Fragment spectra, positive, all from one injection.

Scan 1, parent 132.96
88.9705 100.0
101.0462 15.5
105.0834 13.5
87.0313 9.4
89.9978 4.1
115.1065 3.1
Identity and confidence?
Likely inorganic or metal-containing ion. A better scan would help confirm this. Observed at 8.9 min.

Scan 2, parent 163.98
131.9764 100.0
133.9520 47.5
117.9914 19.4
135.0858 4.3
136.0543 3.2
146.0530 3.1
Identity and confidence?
Likely inorganic or metal-containing ion. A better scan would help confirm this. Observed at 8.2 min.

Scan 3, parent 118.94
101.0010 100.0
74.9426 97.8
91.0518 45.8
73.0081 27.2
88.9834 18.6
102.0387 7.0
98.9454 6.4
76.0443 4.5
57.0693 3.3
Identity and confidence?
Likely inorganic or metal-containing ion. A better scan would help confirm this. Observed at 6.9 min.

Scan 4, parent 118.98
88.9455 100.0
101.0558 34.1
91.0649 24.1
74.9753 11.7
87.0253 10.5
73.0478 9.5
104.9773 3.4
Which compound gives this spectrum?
Likely inorganic or metal-containing ion. A better scan would help confirm this. Observed at 7.6 min.

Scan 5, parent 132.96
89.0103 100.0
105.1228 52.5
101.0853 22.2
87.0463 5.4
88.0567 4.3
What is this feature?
Likely inorganic or metal-containing ion. A better scan would help confirm this. Observed at 10.2 min.

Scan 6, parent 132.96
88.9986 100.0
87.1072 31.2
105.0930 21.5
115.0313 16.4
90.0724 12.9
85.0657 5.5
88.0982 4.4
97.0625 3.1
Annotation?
Likely inorganic or metal-containing ion. A better scan would help confirm this. Observed at 3.1 min.

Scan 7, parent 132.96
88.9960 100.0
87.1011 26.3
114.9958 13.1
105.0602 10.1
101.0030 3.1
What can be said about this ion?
Likely inorganic or metal-containing ion. A better scan would help confirm this. Observed at 5.8 min.

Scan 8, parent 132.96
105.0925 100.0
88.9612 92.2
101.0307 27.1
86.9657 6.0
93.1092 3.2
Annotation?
Likely inorganic or metal-containing ion. A better scan would help confirm this. Observed at 10.6 min.

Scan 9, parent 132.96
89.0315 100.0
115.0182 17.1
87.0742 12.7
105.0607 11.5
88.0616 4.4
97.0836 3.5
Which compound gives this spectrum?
Likely inorganic or metal-containing ion. A better scan would help confirm this. Observed at 6.4 min.

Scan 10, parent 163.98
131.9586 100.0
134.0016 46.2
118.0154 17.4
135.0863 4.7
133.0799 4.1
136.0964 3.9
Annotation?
Likely inorganic or metal-containing ion. A better scan would help confirm this. Observed at 9.3 min.

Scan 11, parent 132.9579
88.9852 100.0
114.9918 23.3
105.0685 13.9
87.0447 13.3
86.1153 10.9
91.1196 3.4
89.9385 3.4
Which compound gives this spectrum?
Likely inorganic or metal-containing ion. A better scan would help confirm this. Observed at 6.6 min.

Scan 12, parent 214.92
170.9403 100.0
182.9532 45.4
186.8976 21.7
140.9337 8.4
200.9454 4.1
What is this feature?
Likely inorganic or metal-containing ion. Observed at 1.6 min.

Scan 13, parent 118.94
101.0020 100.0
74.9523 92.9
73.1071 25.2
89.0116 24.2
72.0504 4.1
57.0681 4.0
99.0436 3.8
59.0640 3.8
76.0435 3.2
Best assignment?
Likely inorganic or metal-containing ion. A better scan would help confirm this. Observed at 7.2 min.

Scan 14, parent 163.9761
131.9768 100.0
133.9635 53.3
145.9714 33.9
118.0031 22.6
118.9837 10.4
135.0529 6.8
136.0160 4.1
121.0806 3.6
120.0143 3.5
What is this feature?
Likely inorganic or metal-containing ion. Observed at 5.4 min.

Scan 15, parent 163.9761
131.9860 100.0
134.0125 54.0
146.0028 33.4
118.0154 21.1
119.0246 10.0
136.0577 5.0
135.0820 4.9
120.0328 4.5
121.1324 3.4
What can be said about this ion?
Likely inorganic or metal-containing ion. A better scan would help confirm this. Observed at 6.1 min.

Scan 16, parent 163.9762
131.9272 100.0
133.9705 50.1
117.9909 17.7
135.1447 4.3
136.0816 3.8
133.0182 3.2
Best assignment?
Likely inorganic or metal-containing ion. A better scan would help confirm this. Observed at 8.6 min.

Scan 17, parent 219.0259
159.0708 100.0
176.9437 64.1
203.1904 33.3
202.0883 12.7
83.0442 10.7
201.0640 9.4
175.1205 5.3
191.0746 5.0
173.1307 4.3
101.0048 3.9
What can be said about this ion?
Likely inorganic or metal-containing ion. A better scan would help confirm this. Observed at 1.9 min.

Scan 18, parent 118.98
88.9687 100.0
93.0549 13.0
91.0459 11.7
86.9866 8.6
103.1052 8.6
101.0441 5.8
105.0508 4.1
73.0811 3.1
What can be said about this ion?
Likely inorganic or metal-containing ion. A better scan would help confirm this. Observed at 8.2 min.

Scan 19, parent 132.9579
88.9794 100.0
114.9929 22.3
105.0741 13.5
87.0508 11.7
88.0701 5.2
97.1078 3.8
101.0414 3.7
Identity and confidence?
Likely inorganic or metal-containing ion. A better scan would help confirm this. Observed at 7.0 min.

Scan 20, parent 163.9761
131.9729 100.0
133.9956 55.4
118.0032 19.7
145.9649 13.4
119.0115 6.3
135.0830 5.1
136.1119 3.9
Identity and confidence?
Likely inorganic or metal-containing ion. A better scan would help confirm this. Observed at 7.6 min.

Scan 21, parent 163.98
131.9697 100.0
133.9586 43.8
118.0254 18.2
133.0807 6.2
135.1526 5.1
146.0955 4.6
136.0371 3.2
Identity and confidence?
Likely inorganic or metal-containing ion. A better scan would help confirm this. Observed at 9.7 min.

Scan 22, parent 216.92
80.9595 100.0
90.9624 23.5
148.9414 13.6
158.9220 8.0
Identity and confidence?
Likely inorganic or metal-containing ion. Observed at 1.8 min.

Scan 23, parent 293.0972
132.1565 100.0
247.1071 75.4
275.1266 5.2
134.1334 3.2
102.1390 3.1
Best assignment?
Likely metal adduct ion. A better scan would help confirm this. Observed at 3.2 min.

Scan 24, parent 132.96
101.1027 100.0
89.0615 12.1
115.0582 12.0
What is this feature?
Likely inorganic or metal-containing ion. A better scan would help confirm this. Observed at 1.5 min.

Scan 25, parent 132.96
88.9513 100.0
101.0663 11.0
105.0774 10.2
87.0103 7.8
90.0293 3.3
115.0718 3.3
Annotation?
Likely inorganic or metal-containing ion. A better scan would help confirm this. Observed at 8.2 min.

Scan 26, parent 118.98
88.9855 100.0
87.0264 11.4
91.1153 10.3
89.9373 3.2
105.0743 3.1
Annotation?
Likely inorganic or metal-containing ion. A better scan would help confirm this. Observed at 8.9 min.

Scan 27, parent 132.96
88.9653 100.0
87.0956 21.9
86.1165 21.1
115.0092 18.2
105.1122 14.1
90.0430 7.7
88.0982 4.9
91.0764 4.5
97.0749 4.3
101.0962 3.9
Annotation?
Likely inorganic or metal-containing ion. A better scan would help confirm this. Observed at 3.7 min.

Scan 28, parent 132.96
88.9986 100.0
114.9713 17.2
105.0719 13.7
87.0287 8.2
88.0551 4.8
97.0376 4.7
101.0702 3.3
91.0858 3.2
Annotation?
Likely inorganic or metal-containing ion. A better scan would help confirm this. Observed at 7.4 min.

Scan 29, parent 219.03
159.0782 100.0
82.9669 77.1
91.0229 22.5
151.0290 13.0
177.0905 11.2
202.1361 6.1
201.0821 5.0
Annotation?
Likely inorganic or metal-containing ion. A better scan would help confirm this. Observed at 1.8 min.

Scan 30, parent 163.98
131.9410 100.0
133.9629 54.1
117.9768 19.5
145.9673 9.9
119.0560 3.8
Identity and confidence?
Likely inorganic or metal-containing ion. A better scan would help confirm this. Observed at 1.5 min.

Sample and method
Acquired on: LTQ Orbitrap Velos (Thermo Scientific)
Study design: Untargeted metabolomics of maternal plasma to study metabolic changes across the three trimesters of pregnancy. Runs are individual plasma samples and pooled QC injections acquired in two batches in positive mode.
Sample metadata: run type: pooled QC
Study: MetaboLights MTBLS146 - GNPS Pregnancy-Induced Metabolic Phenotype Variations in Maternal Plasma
Keywords: Homo sapiens
